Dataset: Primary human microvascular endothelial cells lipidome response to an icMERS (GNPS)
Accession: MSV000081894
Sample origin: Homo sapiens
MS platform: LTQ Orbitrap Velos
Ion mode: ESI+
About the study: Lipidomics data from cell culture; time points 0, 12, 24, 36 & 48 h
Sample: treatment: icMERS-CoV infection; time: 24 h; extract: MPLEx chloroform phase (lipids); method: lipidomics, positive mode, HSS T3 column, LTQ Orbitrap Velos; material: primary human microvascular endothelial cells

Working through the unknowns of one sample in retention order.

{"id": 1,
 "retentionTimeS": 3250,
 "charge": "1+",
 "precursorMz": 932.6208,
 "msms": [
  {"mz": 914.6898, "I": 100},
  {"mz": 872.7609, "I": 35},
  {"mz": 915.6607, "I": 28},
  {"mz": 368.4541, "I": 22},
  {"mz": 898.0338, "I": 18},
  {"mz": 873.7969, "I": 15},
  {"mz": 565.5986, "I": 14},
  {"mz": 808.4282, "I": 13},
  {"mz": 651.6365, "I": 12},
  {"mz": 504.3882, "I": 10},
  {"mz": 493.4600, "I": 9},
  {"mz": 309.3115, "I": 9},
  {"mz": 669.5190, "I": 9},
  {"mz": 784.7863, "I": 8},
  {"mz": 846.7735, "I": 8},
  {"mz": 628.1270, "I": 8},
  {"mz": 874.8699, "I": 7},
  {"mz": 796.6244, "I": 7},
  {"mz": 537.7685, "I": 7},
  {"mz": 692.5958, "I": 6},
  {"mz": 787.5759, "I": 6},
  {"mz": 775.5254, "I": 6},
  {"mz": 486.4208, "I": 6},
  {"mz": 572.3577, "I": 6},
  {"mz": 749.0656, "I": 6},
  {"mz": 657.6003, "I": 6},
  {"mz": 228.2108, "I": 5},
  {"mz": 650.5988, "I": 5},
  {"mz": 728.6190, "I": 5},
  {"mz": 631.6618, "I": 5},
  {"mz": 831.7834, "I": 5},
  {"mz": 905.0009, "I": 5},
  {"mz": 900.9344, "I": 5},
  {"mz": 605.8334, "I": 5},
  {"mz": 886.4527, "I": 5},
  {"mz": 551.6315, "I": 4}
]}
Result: Ion formula probably C49H91NO13P+. Some main peaks are unassigned, so the spectrum may be mixed.

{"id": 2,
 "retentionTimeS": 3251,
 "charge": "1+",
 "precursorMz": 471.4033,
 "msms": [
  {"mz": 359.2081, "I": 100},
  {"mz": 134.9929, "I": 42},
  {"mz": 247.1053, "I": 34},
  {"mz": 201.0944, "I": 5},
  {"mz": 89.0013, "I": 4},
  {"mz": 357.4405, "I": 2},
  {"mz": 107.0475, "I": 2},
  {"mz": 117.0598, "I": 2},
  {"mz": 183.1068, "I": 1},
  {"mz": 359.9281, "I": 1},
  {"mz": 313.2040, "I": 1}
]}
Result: Ion formula C28H55O5+; adduct and structure open. Another ion of the same compound would help confirm this. Some main peaks are unassigned, so the spectrum may be mixed.

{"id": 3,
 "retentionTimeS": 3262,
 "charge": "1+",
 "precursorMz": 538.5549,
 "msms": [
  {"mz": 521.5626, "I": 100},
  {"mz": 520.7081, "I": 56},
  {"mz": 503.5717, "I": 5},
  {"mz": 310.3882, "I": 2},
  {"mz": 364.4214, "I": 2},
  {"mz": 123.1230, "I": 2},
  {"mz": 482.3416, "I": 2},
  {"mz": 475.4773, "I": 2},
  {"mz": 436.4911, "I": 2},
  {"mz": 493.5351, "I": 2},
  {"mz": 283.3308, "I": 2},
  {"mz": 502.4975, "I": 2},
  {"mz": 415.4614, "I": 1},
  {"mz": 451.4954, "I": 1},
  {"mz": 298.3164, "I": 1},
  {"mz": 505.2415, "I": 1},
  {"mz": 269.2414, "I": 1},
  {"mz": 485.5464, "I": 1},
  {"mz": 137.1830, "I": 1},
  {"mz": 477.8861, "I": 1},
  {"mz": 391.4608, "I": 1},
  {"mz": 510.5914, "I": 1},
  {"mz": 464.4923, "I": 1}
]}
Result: Ion formula probably C35H72NO2+. This scan alone may not settle the call.
